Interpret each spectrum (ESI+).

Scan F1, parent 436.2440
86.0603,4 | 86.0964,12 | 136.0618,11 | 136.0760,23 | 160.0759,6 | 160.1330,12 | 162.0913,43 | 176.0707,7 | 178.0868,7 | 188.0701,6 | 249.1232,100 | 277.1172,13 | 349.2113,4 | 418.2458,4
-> Fragments with one fitting formula: 160.1330 C8H18NO2+, 136.0760 C8H10NO+, 136.0618 C5H6N5+, 86.0964 C5H12N+. Commonly read as 136.0760 (tyrosine immonium), though other structures fit. Retention 3.7 min.

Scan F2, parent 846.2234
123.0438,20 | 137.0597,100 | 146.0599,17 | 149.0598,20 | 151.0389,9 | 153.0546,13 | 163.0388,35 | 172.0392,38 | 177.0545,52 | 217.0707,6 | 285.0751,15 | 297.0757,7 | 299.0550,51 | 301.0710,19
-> Fragments with one fitting formula: 153.0546 C8H9O3+, 137.0597 C8H9O2+, 123.0438 C7H7O2+. Retention 3.6 min.

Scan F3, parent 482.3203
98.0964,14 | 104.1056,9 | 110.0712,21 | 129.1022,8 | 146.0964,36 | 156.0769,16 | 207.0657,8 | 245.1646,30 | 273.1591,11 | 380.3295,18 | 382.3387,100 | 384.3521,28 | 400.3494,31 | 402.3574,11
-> Fragments with one fitting formula: 156.0769 C6H10N3O2+, 146.0964 C10H12N+, 129.1022 C6H13N2O+, 110.0712 C5H8N3+, 98.0964 C6H12N+. Commonly read as 110.0712 (histidine immonium), though other structures fit. Retention 4.3 min.

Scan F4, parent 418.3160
86.0600,16 C4H8NO+ | 104.0705,100 C4H10NO2+ | 109.1006,5 C8H13+ | 204.1586,6 C10H22NO3+ | 304.2117,5 C15H30NO5+ | 382.3199,3 | 400.3275,3 | 418.3136,12 precursor
-> Ion formula probably C22H44NO6+. Confidence 0.62. Retention 4.5 min.

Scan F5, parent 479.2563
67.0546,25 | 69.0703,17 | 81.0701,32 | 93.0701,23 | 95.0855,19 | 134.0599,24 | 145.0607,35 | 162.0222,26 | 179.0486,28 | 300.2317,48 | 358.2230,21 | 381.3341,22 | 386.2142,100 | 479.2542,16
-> Candidate ion formulas, none certain: C25H39N2O5S+ 0.14. Fragments with one fitting formula: 145.0607 C5H9N2O3+, 95.0855 C7H11+, 93.0701 C7H9+, 81.0701 C6H9+, 69.0703 C5H9+, 67.0546 C5H7+. Retention 5.5 min.

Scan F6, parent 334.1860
59.0495,18 C3H7O+ | 71.0857,8 C5H11+ | 81.0700,11 C6H9+ | 85.1013,7 C6H13+ | 95.0854,13 C7H11+ | 99.0803,12 C6H11O+ | 113.0959,17 C7H13O+ | 158.0811,100 C7H12NO3+ | 161.1322,8 C12H17+ | 175.1475,7 C13H19+ | 218.1022,18 C9H16NO5+ | 221.1538,7 C14H21O2+ | 239.1636,14 C14H23O3+ (CH5NO4 lost) | 317.1782,13
-> Ion formula probably C15H28NO7+. Another ion of the same compound would help confirm this. Confidence 0.75. Retention 3.4 min.

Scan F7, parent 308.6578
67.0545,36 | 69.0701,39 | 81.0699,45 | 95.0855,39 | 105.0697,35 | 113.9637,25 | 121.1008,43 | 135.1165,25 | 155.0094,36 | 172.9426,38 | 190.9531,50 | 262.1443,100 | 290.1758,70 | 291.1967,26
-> Fragments with one fitting formula: 105.0697 C8H9+, 95.0855 C7H11+, 81.0699 C6H9+, 69.0701 C5H9+, 67.0545 C5H7+. Retention 4.2 min.

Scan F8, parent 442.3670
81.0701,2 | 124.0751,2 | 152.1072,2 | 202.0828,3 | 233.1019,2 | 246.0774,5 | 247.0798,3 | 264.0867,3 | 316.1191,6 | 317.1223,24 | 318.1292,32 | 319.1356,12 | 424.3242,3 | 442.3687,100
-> Fragments with one fitting formula: 152.1072 C9H14NO+, 81.0701 C6H9+. Retention 4.4 min.

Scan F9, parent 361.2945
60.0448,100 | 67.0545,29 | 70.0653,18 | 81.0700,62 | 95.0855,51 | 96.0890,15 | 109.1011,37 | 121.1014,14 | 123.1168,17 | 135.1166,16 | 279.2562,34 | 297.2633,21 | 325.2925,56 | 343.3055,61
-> Fragments with one fitting formula: 135.1166 C10H15+, 123.1168 C9H15+, 109.1011 C8H13+, 95.0855 C7H11+, 81.0700 C6H9+, 70.0653 C4H8N+, 67.0545 C5H7+, 60.0448 C2H6NO+. Commonly read as 70.0653 (proline immonium), though other structures fit. Retention 5.4 min.

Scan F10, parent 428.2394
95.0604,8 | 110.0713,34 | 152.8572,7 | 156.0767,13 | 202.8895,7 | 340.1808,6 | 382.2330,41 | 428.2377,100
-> Candidate ion formulas, none certain: C20H34N3O7+ 0.74. If right, neutral C20H33N3O7, [M+H]+. Assuming C20H34N3O7+: fragment formulas: 382.2330 C19H32N3O5+, 156.0767 C6H10N3O2+, 110.0713 C5H8N3+, 95.0604 C5H7N2+. Neutral losses: CH2O2 to 382.2330. Retention 3.2 min.

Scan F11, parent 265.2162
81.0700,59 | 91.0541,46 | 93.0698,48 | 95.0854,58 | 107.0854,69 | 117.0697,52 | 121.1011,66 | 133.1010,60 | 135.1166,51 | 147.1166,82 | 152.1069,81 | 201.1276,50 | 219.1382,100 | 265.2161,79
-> Fragments with one fitting formula: 147.1166 C11H15+, 135.1166 C10H15+, 133.1010 C10H13+, 107.0854 C8H11+, 95.0854 C7H11+, 93.0698 C7H9+, 91.0541 C7H7+, 81.0700 C6H9+. Commonly read as 91.0541 (benzyl or tropylium), though other structures fit. Retention 4.0 min.

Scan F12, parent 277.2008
57.0703,31 C4H9+ | 67.0546,55 C5H7+ | 79.0543,36 C6H7+ | 81.0700,88 C6H9+ | 93.0699,86 C7H9+ | 95.0855,100 C7H11+ | 107.0854,65 C8H11+ | 109.1011,54 C8H13+ | 121.1010,76 | 133.1010,34 C10H13+ | 135.1167,68 C10H15+ | 149.1323,38 C11H17+ | 171.1375,88 C10H19O2+ | 259.2414,36
-> Ion C14H29O5+, likely [M+H]+ of C14H28O5; structure open. Confidence 0.82. Retention 4.9 min.

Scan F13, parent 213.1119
55.0183,4 C3H3O+ | 83.0856,4 C6H11+ | 93.0699,15 C7H9+ | 111.0804,17 C7H11O+ | 121.0646,8 C8H9O+ (C3H8O3 lost) | 139.0753,100 C8H11O2+ (C3H6O2 lost) | 149.0597,4 C9H9O2+ (C2H8O2 lost) | 157.1011,4 | 167.0702,47 C9H11O3+ (C2H6O lost) | 171.0801,4
-> Ion C11H17O4+, likely [M+H]+ of C11H16O4; structure open. Confidence 0.89. Retention 4.7 min.

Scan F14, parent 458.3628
60.0809,4 C3H10N+ | 81.0699,8 C6H9+ | 85.0284,18 C4H5O2+ | 93.0699,5 C7H9+ | 95.0855,13 C7H11+ | 97.1010,5 C7H13+ | 109.1010,5 C8H13+ | 118.0861,6 C5H12NO2+ | 121.1012,6 | 133.1006,4 C10H13+ | 398.3412,28 C27H44NO+ (C2H4O2 lost) | 404.9471,4 | 440.3352,4 | 458.3614,100 precursor
-> Ion formula probably C29H48NO3+. Confidence 0.70. Retention 4.7 min.

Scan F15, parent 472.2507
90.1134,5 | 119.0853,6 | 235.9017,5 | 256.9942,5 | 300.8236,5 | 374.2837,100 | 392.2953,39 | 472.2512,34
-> Candidate ion formulas, none certain: C27H38NO4S+ 0.27. Fragments with one fitting formula: 119.0853 C9H11+. Retention 3.9 min.

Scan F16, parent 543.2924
86.0964,92 C5H12N+ | 110.0709,17 C5H8N3+ | 130.0651,50 C9H8N+ | 141.1024,21 C7H13N2O+ | 143.1176,49 C7H15N2O+ | 156.0798,36 C11H10N+ | 159.0916,100 C10H11N2+ | 159.1122,66 C7H15N2O2+ | 170.0598,28 C11H8NO+ | 227.0807,32 C13H11N2O2+ | 244.1067,52 C11H12N6O+• | 358.1749,18 | 430.2069,31 | 515.2961,19 C26H39N6O5+ (CO lost)
-> Ion formula probably C27H39N6O6+. Confidence 0.55. Retention 4.1 min.

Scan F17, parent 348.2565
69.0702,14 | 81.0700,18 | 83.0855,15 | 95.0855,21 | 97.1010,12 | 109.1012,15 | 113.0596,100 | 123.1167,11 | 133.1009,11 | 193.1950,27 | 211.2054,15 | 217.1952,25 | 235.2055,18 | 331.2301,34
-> Candidate ion formulas, none certain: C18H38NO3S+ 0.87. Assuming C18H38NO3S+: fragments: 331.2301 C18H35O3S+, 235.2055 C16H27O+, 217.1952 C16H25+, 211.2054 C14H27O+, 193.1950 C14H25+, 133.1009 C10H13+, 123.1167 C9H15+, 113.0596 C6H9O2+, 109.1012 C8H13+, 97.1010 C7H13+, 95.0855 C7H11+, 83.0855 C6H11+, 81.0700 C6H9+, 69.0702 C5H9+. Neutral losses: NH3 to 331.2301. Retention 4.9 min.

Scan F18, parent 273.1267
97.0397,3 | 145.1014,3 | 147.0440,4 | 148.0756,57 C9H10NO+ | 209.0741,3 | 227.0848,100 C10H15N2O2S+ (C2H6O lost) | 273.1270,22 precursor
-> Likely CCOC(=O)CCCCC1SCC2NC(=O)NC21 (C12H20N2O3S, [M+H]+). Likely class: Biotin and derivatives. Confidence 0.71. Retention 3.6 min.
Structure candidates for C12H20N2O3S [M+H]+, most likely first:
CCOC(=O)CCCCC1SCC2NC(=O)NC21, p=71%
none of these, p=29%

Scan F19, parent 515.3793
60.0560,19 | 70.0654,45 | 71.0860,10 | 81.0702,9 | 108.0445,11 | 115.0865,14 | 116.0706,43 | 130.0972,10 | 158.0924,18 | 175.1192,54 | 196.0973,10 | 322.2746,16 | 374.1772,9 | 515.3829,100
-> Candidate ion formulas, none certain: C26H51N4O6+ 0.09. Fragments with one fitting formula: 158.0924 C6H12N3O2+, 130.0972 C5H12N3O+, 116.0706 C5H10NO2+, 115.0865 C5H11N2O+, 108.0445 C6H6NO+, 81.0702 C6H9+, 70.0654 C4H8N+. Commonly read as 70.0654 (proline immonium), though other structures fit. Retention 4.3 min.

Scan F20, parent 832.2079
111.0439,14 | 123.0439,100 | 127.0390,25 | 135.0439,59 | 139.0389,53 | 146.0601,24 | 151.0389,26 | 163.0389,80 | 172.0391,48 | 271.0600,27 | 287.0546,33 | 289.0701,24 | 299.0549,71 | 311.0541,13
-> Fragments with one fitting formula: 139.0389 C7H7O3+, 127.0390 C6H7O3+, 123.0439 C7H7O2+, 111.0439 C6H7O2+. Retention 3.4 min.

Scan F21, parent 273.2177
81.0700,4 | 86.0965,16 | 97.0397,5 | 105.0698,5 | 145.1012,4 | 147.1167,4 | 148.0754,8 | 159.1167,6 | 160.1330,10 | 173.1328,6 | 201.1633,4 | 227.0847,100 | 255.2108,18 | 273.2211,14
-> Ion formula probably C14H29N2O3+. A better scan would help confirm this. Some main peaks are unassigned, so the spectrum may be mixed. Retention 3.6 min.

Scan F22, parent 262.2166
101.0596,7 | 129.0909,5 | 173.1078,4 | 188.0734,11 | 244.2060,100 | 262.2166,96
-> Candidate ion formulas, none certain: C17H28NO+ 0.73. Neutral losses: H2O to 244.2060. Retention 3.2 min.

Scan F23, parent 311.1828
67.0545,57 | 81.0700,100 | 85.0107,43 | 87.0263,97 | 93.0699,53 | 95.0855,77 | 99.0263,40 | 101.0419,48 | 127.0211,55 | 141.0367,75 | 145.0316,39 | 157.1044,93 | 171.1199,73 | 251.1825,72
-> Fragments with one fitting formula: 95.0855 C7H11+, 93.0699 C7H9+, 81.0700 C6H9+, 67.0545 C5H7+. Retention 5.4 min.

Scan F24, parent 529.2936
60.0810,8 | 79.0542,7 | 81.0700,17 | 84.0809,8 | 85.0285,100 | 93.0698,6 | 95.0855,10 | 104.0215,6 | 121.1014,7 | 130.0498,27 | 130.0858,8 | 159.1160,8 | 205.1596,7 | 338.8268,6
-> Candidate ion formulas, none certain: C26H45N2O7S+ 0.39. Fragments with one fitting formula: 130.0858 C6H12NO2+, 130.0498 C5H8NO3+, 95.0855 C7H11+, 93.0698 C7H9+, 85.0285 C4H5O2+, 84.0809 C5H10N+, 81.0700 C6H9+, 79.0542 C6H7+, 60.0810 C3H10N+. Commonly read as 85.0285 (the acylcarnitine marker), though other structures fit. Retention 4.7 min.

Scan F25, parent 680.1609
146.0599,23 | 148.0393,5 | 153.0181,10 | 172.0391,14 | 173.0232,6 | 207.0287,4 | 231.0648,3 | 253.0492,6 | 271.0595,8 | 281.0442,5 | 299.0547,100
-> Candidate ion formulas, none certain: C33H30NO15+ 0.77. If right, neutral C33H26O15, [M+NH4]+. Assuming C33H30NO15+: fragments: 299.0547 C16H11O6+, 281.0442 C16H9O5+, 271.0595 C15H11O5+, 253.0492 C15H9O4+, 172.0391 C10H6NO2+, 153.0181 C7H5O4+. Retention 3.7 min.

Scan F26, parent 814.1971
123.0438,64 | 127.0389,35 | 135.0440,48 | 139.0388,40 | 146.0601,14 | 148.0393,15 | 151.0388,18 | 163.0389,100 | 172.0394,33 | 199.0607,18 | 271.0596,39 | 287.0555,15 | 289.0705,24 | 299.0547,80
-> Fragments with one fitting formula: 139.0388 C7H7O3+, 127.0389 C6H7O3+, 123.0438 C7H7O2+. Retention 3.4 min.

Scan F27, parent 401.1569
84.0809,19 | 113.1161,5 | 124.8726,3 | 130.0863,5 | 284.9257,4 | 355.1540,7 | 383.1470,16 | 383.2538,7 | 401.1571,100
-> Neutral losses: H2O to 383.1470. Fragments with one fitting formula: 130.0863 C6H12NO2+, 84.0809 C5H10N+. Commonly read as 84.0809 (lysine or pipecolate immonium), though other structures fit. Retention 3.8 min.

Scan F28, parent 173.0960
67.0545,10 C5H7+ | 91.0541,9 C7H7+ (C5H6O lost) | 98.9841,44 | 107.0488,8 C7H7O+ (C5H6 lost) | 109.1011,6 | 117.0697,14 C9H9+ (C3H4O lost) | 129.0696,12 C10H9+ (C2H4O lost) | 131.0490,8 C9H7O+ (C3H6 lost) | 131.0854,44 C10H11+ (C2H2O lost) | 145.0646,14 C10H9O+ (C2H4 lost) | 145.1011,26 C11H13+ (CO lost) | 150.0137,7 | 155.0855,18 C12H11+ (H2O lost) | 173.0959,100 precursor
-> Ion formula C12H13O+; adduct and structure open. Confidence 1.00. Retention 5.2 min.

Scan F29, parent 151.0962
67.0545,7 C5H7+ (CH8O4 lost) | 81.0700,12 | 89.0597,100 C4H9O2+ (C2H6O2 lost) | 95.0854,24 | 107.0702,4 | 107.0853,4 | 109.1012,7
-> Tentatively Triethylene glycol, OCCOCCOCCO or a related isomer (C6H14O4, [M+H]+). Likely class: Organooxygen compounds. Confidence 0.52. Retention 5.6 min.
Structure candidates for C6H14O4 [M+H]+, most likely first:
Triethylene glycol, OCCOCCOCCO, p=47%
none of these, p=53%

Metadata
Source given for the study: environmental samples
MS platform: Q Exactive
Preparation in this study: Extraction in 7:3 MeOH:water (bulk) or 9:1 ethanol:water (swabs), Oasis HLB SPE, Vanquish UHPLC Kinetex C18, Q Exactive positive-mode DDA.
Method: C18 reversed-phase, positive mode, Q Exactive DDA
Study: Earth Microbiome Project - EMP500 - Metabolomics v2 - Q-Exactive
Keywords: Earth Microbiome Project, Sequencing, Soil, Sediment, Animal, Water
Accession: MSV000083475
